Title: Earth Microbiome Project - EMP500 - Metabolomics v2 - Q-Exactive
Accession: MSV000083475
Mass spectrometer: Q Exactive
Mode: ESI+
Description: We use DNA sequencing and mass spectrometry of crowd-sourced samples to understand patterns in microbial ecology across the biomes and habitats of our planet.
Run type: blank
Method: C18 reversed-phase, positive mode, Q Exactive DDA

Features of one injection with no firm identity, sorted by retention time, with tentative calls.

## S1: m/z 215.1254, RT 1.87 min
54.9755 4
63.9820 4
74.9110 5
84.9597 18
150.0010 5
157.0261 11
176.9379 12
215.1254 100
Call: Likely inorganic or metal-containing ion. This scan alone may not settle the call.

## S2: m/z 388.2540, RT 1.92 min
87.0443 6 C4H7O2+
89.0597 100 C4H9O2+ (*CCOCCO)
133.0858 65 C6H13O3+ (*CCOCCOCCO)
177.1123 14 C8H17O4+ (*CCOCCOCCOCCO)
182.0228 7
330.8139 6
371.2282 17 C16H35O9+ (loss of NH3)
Call: Likely Octaethylene glycol, OCCOCCOCCOCCOCCOCCOCCOCCO (C16H34O9, [M+NH4]+).
Possible structures for C16H34O9 [M+NH4]+ (probability): Octaethylene glycol, OCCOCCOCCOCCOCCOCCOCCOCCO: 0.90 | not listed: 0.10

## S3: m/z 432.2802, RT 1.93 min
89.0597 100 C4H9O2+ (*CCOCCO)
133.0858 45 C6H13O3+ (*CCOCCOCCO)
177.1116 13 C8H17O4+ (*CCOCCOCCOCCO)
201.1501 4
415.2555 9
Call: Likely Nonaethylene glycol, OCCOCCOCCOCCOCCOCCOCCOCCOCCO (C18H38O10, [M+NH4]+). Likely class: Organooxygen compounds.
Possible structures for C18H38O10 [M+NH4]+ (probability): Nonaethylene glycol, OCCOCCOCCOCCOCCOCCOCCOCCOCCO: 0.87 | not listed: 0.13

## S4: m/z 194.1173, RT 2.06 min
58.0655 22 C3H8N+ (loss of C8H8O2)
135.0439 70 C8H7O2+ (loss of C3H9N)
136.0471 4
194.1174 100 C11H16NO2+ (precursor)
Call: [M]+ of C11H16NO2; a weak lead is (4-carboxyphenyl)methyl-trimethylazanium, C[N+](C)(C)Cc1ccc(C(=O)O)cc1 or something close to it.
Possible structures for C11H16NO2 [M]+ (probability): (4-carboxyphenyl)methyl-trimethylazanium, C[N+](C)(C)Cc1ccc(C(=O)O)cc1: 0.35 | (3-carboxyphenyl)methyl-trimethylazanium, C[N+](C)(C)Cc1cccc(C(=O)O)c1: 0.06 | not listed: 0.59

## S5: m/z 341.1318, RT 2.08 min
58.9887 5
67.0430 6
163.0322 20 C8H7N2S+ (loss of C11H14O2)
164.0402 18 C8H8N2S+•
165.0480 24 C8H9N2S+ (loss of C11H12O2)
323.1211 100 C19H19N2OS+ (loss of H2O)
324.1239 10
Call: Tentative composition C19H21N2O2S+.

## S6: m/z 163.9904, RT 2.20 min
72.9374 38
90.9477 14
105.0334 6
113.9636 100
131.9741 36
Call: Likely inorganic or metal-containing ion.

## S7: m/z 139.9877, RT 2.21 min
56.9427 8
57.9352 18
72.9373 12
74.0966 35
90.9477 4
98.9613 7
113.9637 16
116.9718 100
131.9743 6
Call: Likely inorganic or metal-containing ion.

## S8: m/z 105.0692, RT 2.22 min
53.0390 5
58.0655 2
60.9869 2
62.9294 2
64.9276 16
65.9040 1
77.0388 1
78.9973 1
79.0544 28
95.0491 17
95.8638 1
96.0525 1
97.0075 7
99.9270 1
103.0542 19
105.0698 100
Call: No annotation.

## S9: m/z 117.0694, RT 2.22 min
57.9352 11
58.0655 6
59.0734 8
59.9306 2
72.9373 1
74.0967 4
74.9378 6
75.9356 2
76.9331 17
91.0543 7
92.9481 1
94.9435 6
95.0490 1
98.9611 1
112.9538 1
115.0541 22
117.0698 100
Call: Ion formula C9H9+; adduct and structure open. This scan alone may not settle the call.

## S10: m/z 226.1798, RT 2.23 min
55.0547 8 C4H7+ (loss of C9H17NO2)
57.0703 8 C4H9+ (loss of C9H15NO2)
67.0545 7 C5H7+ (loss of C8H17NO2)
69.0701 8 C5H9+ (loss of C8H15NO2)
71.0857 6 C5H11+ (loss of C8H13NO2)
79.0544 6 C6H7+ (loss of C7H17NO2)
81.0699 20 C6H9+ (loss of C7H15NO2)
83.0856 23 C6H11+ (loss of C7H13NO2)
90.9766 100
93.0699 11 C7H9+ (loss of C6H15NO2)
95.0854 16 C7H11+ (loss of C6H13NO2)
97.0645 5 C6H9O+ (loss of C7H15NO)
97.1012 14 C7H13+ (loss of C6H11NO2)
100.0755 8 C5H10NO+ (loss of C8H14O)
107.0855 16 C8H11+ (loss of C5H13NO2)
121.1009 12 C9H13+ (loss of C4H11NO2)
163.1478 23 C12H19+ (loss of CH5NO2)
173.1324 7 C13H17+ (loss of 2 H2O + NH3)
180.1742 44 C12H22N+ (loss of CH2O2)
181.1589 5 C12H21O+ (loss of CH3NO)
208.1699 6 C13H22NO+ (loss of H2O)
226.1800 59 C13H24NO2+ (precursor)
Call: Tentative composition C13H24NO2+.

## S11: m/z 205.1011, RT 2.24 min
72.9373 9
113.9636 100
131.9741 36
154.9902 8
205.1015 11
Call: Ion formula C16H13+; adduct and structure open. May be an in-source fragment. Much of the strong signal is not assigned to this ion.

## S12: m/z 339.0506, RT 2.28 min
285.0391 100 C15H9O6+ (loss of C3H2O)
286.0441 7
303.0503 15
339.0501 23 C18H11O7+ (precursor)
Call: Tentative composition C18H11O7+.

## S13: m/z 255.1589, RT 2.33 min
57.0703 11 C4H9+ (loss of C10H14O4)
95.0856 6 C7H11+ (loss of C7H12O4)
109.1012 23 C8H13+ (loss of C6H10O4)
125.0956 7 C8H13O+ (loss of C6H10O3)
135.0801 6 C9H11O+ (loss of C5H12O3)
137.0963 6 C9H13O+ (loss of C5H10O3)
139.0751 17 C8H11O2+ (loss of C6H12O2)
149.1323 16 C11H17+ (loss of C3H6O4)
151.1482 10 C11H19+ (loss of C3H4O4)
153.0913 5 C9H13O2+ (loss of C5H10O2)
167.1432 8 C11H19O+ (loss of C3H4O3)
195.1378 100 C12H19O2+ (loss of C2H4O2)
196.1417 4
255.1579 9 C14H23O4+ (precursor)
Call: Likely formula C14H22O4 ([M+H]+, ion C14H23O4+).

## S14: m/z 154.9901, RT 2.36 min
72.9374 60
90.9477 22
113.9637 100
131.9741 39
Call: Likely inorganic or metal-containing ion.

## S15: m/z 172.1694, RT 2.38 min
57.0703 8 C4H9+ (*CCCC)
69.0702 1 C5H9+ (loss of C5H13NO)
71.0492 1 C4H7O+ (loss of C6H15N)
71.0859 2 C5H11+ (*CCCCC)
72.0447 1 C3H6NO+ (loss of C7H16)
72.0808 2 C4H10N+ (loss of C6H12O)
73.9454 1
74.0602 6 C3H8NO+ (loss of C7H14)
83.0856 2 C6H11+ (loss of C4H11NO)
88.0758 23 C4H10NO+ (*CCCC(N)=O)
90.9031 1
95.0844 1
95.1223 1
100.1120 2 C6H14N+ (loss of C4H8O)
102.0914 15 C5H12NO+ (*CCCCC(N)=O)
116.1071 4 C6H14NO+ (*CCCCCC(N)=O)
145.1016 1
149.9404 4
150.0142 2
172.1695 100 C10H22NO+ (precursor)
Call: Likely Decanamide, CCCCCCCCCC(N)=O (C10H21NO, [M+H]+). Likely class: Fatty Acyls.
Possible structures for C10H21NO [M+H]+ (probability): Decanamide, CCCCCCCCCC(N)=O: 0.72 | not listed: 0.28
